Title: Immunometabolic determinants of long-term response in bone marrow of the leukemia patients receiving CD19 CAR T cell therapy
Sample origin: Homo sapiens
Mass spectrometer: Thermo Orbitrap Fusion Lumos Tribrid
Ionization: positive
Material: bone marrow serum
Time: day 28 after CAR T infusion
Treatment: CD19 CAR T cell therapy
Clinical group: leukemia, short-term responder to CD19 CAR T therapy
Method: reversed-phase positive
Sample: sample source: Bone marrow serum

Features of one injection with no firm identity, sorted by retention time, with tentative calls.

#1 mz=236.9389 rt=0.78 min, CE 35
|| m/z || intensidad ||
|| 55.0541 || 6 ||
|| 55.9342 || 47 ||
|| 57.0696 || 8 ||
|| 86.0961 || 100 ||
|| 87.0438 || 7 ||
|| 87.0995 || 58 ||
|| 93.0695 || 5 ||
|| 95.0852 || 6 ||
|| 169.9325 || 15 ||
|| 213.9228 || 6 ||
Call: Likely inorganic or metal-containing ion. Confidence 0.80.

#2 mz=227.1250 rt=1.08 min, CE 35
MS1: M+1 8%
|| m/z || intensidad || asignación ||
|| 44.0493 || 21 || C2H6N+ ||
|| 114.0658 || 100 || C4H8N3O+ ||
Call: The ion is C8H15N6O2+. Confidence 0.96.

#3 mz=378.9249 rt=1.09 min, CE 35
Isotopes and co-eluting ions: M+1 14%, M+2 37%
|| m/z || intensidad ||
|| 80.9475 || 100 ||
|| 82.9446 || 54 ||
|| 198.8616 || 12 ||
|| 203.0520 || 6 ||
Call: Likely inorganic or metal-containing ion. Confidence 0.80.

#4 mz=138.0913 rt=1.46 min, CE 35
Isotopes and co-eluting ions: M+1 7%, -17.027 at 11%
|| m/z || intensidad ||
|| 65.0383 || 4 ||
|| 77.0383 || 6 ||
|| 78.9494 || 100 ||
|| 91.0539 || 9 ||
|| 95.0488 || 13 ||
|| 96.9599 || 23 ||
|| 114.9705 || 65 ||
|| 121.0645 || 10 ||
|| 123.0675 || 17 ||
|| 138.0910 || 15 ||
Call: Likely formula C8H11NO ([M+H]+, ion C8H12NO+). Some main peaks are unassigned, so the spectrum may be mixed.

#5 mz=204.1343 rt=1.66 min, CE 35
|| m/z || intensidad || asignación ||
|| 43.0177 || 4 || C2H3O+ ||
|| 57.0445 || 13 || C2H5N2+ ||
|| 60.0805 || 14 || C3H10N+ ||
|| 71.0489 || 28 || C4H7O+ ||
|| 71.0601 || 22 || C3H7N2+ ||
|| 85.0281 || 100 || C4H5O2+ ||
|| 134.0808 || 4 || C5H12NO3+ (C3H6N2 lost) ||
|| 158.1284 || 7 || C7H16N3O+ (CH2O2 lost) ||
|| 204.1339 || 6 || precursor ||
Call: Ion formula probably C8H18N3O3+. Confidence 0.58. The spectrum may be mixed.

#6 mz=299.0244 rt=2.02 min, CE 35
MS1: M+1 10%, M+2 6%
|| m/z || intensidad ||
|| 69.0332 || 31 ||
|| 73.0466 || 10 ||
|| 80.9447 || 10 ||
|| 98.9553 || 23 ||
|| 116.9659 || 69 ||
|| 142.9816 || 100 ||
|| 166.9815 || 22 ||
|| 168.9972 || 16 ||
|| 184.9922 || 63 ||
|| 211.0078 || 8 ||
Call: Losses from the precursor: C5H8O4 to 166.9815.

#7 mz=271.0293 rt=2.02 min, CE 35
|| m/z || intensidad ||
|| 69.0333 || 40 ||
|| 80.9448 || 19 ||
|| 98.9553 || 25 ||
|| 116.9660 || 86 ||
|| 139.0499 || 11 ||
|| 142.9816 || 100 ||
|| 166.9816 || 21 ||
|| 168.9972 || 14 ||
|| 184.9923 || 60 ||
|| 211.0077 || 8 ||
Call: Unknown.

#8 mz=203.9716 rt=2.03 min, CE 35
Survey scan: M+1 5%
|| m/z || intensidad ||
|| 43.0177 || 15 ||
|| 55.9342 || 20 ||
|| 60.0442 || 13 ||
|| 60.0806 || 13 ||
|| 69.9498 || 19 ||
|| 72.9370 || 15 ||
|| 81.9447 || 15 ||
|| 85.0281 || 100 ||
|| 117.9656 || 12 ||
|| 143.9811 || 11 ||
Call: Unassigned.

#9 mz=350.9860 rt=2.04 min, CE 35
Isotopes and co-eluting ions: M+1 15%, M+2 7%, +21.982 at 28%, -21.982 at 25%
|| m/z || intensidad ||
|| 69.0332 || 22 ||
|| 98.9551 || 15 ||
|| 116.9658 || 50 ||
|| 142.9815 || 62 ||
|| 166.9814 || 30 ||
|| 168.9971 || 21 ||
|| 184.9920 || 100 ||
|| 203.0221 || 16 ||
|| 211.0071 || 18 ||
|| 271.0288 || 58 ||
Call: Losses from the precursor: SO3 to 271.0288.

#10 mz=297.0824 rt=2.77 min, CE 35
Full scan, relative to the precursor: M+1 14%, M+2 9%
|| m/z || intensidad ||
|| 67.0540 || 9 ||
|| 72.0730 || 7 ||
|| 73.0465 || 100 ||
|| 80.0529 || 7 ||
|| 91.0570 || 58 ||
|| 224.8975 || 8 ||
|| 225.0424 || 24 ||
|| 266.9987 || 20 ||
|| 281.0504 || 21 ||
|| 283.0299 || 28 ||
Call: Reads as iron adduct ion (FeC10H25O4S+). Confidence 0.68.

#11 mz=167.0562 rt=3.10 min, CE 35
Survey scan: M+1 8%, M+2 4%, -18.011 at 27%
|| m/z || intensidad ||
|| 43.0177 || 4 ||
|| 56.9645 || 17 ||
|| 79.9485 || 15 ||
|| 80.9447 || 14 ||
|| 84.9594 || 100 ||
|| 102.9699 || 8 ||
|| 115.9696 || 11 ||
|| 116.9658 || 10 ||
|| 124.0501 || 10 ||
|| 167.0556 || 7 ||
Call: The ion is C6H7N4O2+. A better scan would help confirm this. Some main peaks are unassigned, so the spectrum may be mixed.

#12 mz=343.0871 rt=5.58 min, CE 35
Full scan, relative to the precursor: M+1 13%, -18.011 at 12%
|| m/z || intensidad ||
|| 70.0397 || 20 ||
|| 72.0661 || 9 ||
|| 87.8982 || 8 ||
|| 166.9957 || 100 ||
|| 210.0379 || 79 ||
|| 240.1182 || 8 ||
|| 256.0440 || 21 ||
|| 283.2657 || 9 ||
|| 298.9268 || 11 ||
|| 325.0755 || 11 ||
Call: Losses from the precursor: H2O to 325.0755.

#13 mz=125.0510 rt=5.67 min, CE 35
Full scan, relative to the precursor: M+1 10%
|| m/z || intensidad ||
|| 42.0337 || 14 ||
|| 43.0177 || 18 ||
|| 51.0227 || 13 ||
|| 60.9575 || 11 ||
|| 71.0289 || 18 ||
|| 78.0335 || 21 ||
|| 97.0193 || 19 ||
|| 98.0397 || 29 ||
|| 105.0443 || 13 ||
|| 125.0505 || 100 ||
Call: Losses from the precursor: HF to 105.0443, HCN to 98.0397, C2H4 to 97.0193. Candidate ion formulas, none certain: C6H6FN2+ (70% of fragment height).

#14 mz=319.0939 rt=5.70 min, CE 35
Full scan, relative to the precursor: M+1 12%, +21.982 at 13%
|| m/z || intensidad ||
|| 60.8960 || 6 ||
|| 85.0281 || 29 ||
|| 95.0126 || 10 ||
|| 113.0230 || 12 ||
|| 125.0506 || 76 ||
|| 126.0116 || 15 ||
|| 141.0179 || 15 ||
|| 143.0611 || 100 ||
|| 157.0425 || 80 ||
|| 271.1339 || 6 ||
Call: Losses from the precursor: C6H8O6 to 143.0611.

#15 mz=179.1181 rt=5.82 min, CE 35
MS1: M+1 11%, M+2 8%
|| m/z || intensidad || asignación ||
|| 45.0333 || 29 || C2H5O+ ||
|| 55.9341 || 12 ||  ||
|| 56.9646 || 25 ||  ||
|| 68.9426 || 9 ||  ||
|| 73.0281 || 47 ||  ||
|| 84.9594 || 25 ||  ||
|| 105.0696 || 21 || C8H9+ (C2H6N2O lost) ||
|| 109.9690 || 10 ||  ||
|| 114.9704 || 13 ||  ||
|| 122.0961 || 100 || C8H12N+ (C2H3NO lost) ||
Call: Ion formula probably C10H15N2O+. Confidence 0.76.

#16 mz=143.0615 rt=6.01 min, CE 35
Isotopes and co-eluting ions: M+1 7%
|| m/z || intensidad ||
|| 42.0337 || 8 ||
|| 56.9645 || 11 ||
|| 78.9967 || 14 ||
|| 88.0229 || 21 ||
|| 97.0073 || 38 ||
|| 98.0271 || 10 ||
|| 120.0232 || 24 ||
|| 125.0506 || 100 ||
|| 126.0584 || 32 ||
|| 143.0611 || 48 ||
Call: Losses from the precursor: H2O to 125.0506.

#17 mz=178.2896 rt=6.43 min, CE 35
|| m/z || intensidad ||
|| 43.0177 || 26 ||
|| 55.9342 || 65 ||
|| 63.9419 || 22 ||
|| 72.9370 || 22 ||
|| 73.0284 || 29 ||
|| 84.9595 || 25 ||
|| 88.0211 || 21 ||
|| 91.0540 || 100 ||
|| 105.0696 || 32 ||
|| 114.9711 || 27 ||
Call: Unknown.

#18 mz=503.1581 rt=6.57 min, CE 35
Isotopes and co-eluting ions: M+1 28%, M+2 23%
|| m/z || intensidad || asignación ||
|| 274.1223 || 10 || C19H16NO+ ||
|| 275.1300 || 100 || C16H20ClN2+ ||
|| 295.0757 || 4 ||  ||
|| 298.0991 || 21 || C18H17ClNO+ ||
|| 310.0990 || 31 || C19H17ClNO+ ||
|| 327.1253 || 83 || C19H20ClN2O+ ||
|| 503.1565 || 15 || precursor ||
Call: Tentatively O=C(O)C1OC(Oc2cnc3c(c2)CCc2cc(Cl)ccc2C3=C2CCNCC2)C(O)C(O)C1O or a related isomer (C25H27ClN2O7, [M+H]+). Confidence 0.52.
Possible structures for C25H27ClN2O7 [M+H]+ (probability): 0.52 O=C(O)C1OC(Oc2cnc3c(c2)CCc2cc(Cl)ccc2C3=C2CCNCC2)C(O)C(O)C1O | 0.48 none of these

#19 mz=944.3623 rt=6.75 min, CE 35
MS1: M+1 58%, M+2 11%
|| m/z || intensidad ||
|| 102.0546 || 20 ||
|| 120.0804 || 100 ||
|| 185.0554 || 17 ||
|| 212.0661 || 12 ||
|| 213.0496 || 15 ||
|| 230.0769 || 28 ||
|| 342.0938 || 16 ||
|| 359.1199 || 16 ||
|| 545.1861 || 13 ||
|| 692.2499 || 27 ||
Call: Not annotated.

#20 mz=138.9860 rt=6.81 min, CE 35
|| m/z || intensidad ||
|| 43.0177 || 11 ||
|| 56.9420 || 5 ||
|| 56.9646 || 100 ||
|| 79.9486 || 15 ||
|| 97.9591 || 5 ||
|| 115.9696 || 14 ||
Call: Likely inorganic or metal-containing ion. Confidence 0.80. The spectrum may be mixed.

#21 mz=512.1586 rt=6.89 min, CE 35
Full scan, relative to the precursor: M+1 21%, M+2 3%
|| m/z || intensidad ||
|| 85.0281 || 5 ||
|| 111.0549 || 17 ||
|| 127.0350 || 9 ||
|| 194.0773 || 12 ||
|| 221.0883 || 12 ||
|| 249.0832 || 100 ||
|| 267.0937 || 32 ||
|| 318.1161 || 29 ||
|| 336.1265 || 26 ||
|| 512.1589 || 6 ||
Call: Losses from the precursor: C6H8O6 to 336.1265.

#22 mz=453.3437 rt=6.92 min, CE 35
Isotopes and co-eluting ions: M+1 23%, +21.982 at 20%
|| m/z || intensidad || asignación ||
|| 100.1118 || 100 || C6H14N+ ||
|| 168.9246 || 13 ||  ||
|| 182.1533 || 35 || C11H20NO+ ||
|| 201.0376 || 12 ||  ||
|| 209.1644 || 70 || C12H21N2O+ ||
|| 210.1484 || 56 || C12H20NO2+ ||
|| 226.1904 || 25 || C12H24N3O+ ||
|| 336.2267 || 18 || C18H30N3O3+ ||
|| 401.6583 || 12 ||  ||
|| 453.3428 || 54 || precursor ||
Call: The ion is C24H45N4O4+. Likely class: Lactams. A better scan would help confirm this. Confidence 0.97.

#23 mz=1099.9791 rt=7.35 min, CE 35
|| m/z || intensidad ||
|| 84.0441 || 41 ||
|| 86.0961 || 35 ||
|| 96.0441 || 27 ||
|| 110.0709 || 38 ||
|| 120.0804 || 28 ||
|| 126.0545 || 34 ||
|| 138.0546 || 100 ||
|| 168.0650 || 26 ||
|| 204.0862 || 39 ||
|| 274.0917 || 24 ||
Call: No annotation.

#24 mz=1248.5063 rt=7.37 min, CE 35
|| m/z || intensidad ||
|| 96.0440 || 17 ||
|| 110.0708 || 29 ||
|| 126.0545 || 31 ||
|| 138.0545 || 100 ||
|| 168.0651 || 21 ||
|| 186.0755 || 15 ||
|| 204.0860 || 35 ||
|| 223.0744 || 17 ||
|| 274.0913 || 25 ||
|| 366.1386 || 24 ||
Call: No annotation.

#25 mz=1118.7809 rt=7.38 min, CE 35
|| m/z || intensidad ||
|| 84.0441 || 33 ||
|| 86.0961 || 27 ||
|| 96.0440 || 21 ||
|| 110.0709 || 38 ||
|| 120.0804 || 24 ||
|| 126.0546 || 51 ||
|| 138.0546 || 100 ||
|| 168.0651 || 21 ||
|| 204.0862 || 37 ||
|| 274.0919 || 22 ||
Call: No annotation.

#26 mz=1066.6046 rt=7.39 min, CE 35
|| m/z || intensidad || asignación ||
|| 84.0441 || 40 || C4H6NO+ ||
|| 84.0804 || 15 || C5H10N+ ||
|| 86.0961 || 27 || C5H12N+ ||
|| 96.0441 || 17 || C5H6NO+ ||
|| 110.0709 || 27 || C5H8N3+ ||
|| 120.0804 || 19 || C8H10N+ ||
|| 126.0546 || 34 || C6H8NO2+ ||
|| 138.0546 || 100 || C7H8NO2+ ||
|| 204.0860 || 30 || C8H14NO5+ ||
|| 274.0916 || 23 || C11H16NO7+ ||
Call: Ion formula probably C54H88N3O18+. Confidence 0.66.
Possible structures for C54H87N3O18 [M+H]+ (probability): 0.23 CC(=O)NC1C(OCC2OC(OCC3OC(OC4CCC5(C)C(CCC6(C)C5CC=C5C7CC(C)(C)CCC7(C(=O)O)CCC56C)C4(C)C)C(NC(C)=O)C(O)C3O)C(NC(C)=O)C(O)C2O)OC(CO)C(O)C1O | 0.06 CC(=O)NC1C(OCC2OC(OCC3OC(OC4CCC5(C)C(CCC6(C)C5CC=C5C7C(C)C(C)CCC7(C(=O)O)CCC56C)C4(C)C)C(NC(C)=O)C(O)C3O)C(NC(C)=O)C(O)C2O)OC(CO)C(O)C1O | 0.04 CC(=O)NC1C(OC2C(CO)OC(OC3C(CO)OC(OC4CCC5(C)C(CCC6(C)C5CC=C5C7CC(C)(C)CCC7(C(=O)O)CCC56C)C4(C)C)C(NC(C)=O)C3O)C(NC(C)=O)C2O)OC(CO)C(O)C1O | 0.67 none of these

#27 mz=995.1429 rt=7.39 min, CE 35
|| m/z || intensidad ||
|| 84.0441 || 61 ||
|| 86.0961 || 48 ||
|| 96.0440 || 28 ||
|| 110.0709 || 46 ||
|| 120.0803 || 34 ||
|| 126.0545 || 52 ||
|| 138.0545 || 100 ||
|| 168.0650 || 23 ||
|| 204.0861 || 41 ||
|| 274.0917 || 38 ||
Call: Not annotated.

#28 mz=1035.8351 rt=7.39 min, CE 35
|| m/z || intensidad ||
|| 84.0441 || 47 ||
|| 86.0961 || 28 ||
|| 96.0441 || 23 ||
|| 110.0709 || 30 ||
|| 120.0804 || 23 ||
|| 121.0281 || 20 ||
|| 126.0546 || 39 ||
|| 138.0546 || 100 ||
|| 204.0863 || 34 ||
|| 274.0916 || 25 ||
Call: Unassigned.

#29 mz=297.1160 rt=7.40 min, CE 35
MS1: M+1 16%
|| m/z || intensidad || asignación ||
|| 70.0397 || 8 ||  ||
|| 127.0350 || 100 || C7H5F2+ ||
|| 211.0560 || 7 || C11H9F2O2+ (C2H6N4 lost) ||
|| 224.0629 || 5 || C10H8F2N3O+ (C3H7NO lost) ||
|| 228.0827 || 13 || C11H12F2NO2+ (C2H3N3 lost) ||
Call: Tentatively CC(C(N)=O)C(O)(Cn1cncn1)c1cc(F)ccc1F or a related isomer (C13H14F2N4O2, [M+H]+). Confidence 0.50.
Possible structures for C13H14F2N4O2 [M+H]+ (probability): 0.42 CC(C(N)=O)C(O)(Cn1cncn1)c1cc(F)ccc1F | 0.20 CC(C(N)=O)C(O)(Cn1cncn1)c1ccc(F)cc1F | 0.38 none of these

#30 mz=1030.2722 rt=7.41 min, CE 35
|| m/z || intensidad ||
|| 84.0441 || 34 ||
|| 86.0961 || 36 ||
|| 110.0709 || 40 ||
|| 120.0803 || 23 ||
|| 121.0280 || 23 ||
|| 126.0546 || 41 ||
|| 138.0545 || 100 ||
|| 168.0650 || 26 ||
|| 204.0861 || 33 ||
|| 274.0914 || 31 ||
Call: No confident match or formula.

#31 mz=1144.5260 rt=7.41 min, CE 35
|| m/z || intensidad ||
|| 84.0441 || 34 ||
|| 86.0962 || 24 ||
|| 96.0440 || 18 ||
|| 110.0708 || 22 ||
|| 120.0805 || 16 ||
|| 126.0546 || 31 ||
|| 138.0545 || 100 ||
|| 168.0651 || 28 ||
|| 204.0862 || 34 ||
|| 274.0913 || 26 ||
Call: No confident match or formula.

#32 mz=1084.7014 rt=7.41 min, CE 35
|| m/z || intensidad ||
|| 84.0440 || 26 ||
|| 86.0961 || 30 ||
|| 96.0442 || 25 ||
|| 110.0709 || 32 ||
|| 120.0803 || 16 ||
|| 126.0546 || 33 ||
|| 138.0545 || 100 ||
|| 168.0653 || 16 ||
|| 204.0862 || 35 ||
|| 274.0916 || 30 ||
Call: No confident match or formula.

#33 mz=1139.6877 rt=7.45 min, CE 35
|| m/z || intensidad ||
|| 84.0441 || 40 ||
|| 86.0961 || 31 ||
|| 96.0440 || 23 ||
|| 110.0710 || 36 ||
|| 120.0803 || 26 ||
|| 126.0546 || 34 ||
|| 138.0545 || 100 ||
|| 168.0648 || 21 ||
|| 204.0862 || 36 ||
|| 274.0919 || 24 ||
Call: Not annotated.

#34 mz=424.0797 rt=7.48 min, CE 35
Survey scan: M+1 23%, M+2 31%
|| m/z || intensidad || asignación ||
|| 223.0625 || 14 || C14H9NO2+• ||
|| 230.0365 || 8 || C13H9ClNO+ ||
|| 238.0497 || 5 || C14H8NO3+ ||
|| 258.0312 || 8 || C14H9ClNO2+ ||
|| 266.0444 || 10 ||  ||
|| 302.0213 || 100 || C15H9ClNO4+ ||
|| 320.0318 || 7 || C15H11ClNO5+ ||
|| 424.0791 || 15 || precursor ||
Call: Tentatively CCOC(=O)c1c(COCC(=O)O)nc(CO)c(C(=O)O)c1-c1ccccc1Cl or a related isomer (C19H18ClNO8, [M+H]+). Confidence 0.52.
Possible structures for C19H18ClNO8 [M+H]+ (probability): 0.27 CCOC(=O)c1c(COCC(=O)O)nc(CO)c(C(=O)O)c1-c1ccccc1Cl | 0.04 CCOC(=O)c1c(COCC(=O)O)nc(C)c(C(=O)O)c1-c1c(O)cccc1Cl (in silico) | 0.69 none of these
